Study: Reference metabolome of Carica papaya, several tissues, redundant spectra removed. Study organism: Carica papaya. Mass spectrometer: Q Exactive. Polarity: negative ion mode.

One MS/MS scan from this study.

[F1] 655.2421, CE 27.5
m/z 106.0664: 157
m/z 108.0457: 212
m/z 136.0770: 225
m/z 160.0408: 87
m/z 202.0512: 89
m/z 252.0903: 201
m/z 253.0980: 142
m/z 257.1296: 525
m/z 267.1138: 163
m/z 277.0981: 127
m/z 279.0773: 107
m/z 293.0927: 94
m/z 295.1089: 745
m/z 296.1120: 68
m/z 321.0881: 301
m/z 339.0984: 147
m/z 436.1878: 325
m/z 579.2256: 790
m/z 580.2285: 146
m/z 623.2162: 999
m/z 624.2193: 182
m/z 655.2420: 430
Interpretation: Losses from the precursor: CH4O to 623.2162. Low-mass fragments fit 136.0770 C8H10NO-, 108.0457 C6H6NO-, 106.0664 C7H8N-. No formula scored well. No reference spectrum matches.
